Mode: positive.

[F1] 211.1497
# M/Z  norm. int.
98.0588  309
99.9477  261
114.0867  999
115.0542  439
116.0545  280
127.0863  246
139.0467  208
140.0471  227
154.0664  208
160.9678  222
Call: By mass alone: 115.0542 C9H7+. Eluted at 0.8 min.

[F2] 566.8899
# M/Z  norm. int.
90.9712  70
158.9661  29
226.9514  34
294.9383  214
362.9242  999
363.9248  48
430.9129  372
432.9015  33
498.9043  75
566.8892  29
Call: Likely inorganic or metal-containing ion. (p = 0.80). Eluted at 1.8 min.

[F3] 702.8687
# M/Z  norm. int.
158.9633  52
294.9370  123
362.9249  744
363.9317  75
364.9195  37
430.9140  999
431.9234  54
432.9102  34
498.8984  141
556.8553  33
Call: Probably not a sample metabolite as such: salt cluster ion, C10H10O20Na11+. (p = 0.64). Eluted at 1.9 min.

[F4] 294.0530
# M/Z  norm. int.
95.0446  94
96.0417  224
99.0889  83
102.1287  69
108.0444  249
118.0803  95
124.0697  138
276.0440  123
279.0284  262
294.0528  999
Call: By mass alone: 108.0444 C6H6NO+. Eluted at 2.0 min.

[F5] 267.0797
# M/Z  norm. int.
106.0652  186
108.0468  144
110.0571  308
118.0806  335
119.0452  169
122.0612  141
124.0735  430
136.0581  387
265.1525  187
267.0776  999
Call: By mass alone: 106.0652 C7H8N+. Eluted at 2.1 min.

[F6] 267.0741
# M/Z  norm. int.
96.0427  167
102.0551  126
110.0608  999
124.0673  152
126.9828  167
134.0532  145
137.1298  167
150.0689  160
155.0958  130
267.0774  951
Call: By mass alone: 102.0551 C4H8NO2+. Eluted at 2.2 min.

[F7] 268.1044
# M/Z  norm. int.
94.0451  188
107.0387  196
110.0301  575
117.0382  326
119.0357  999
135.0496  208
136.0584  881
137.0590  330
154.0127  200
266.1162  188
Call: Likely formula C10H13N5O4 ([M+H]+, ion C10H14N5O4+). (p = 0.80). Eluted at 2.7 min.
Peaks:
154.0127 C6H4NO4+

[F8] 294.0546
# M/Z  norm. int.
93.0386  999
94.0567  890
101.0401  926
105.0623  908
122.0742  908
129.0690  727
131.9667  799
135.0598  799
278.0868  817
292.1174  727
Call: By mass alone: 129.0690 C10H9+. Eluted at 2.7 min.

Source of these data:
Source: Paracoccus homiensis
Mass spectrometer: micrOTOF-Q II
Extract: ethyl acetate
Insecticidal activity class: C
Medium: A1 liquid medium
Material: bacterial culture extract
Method: C18 reverse phase, ESI positive, micrOTOF-Q II
Data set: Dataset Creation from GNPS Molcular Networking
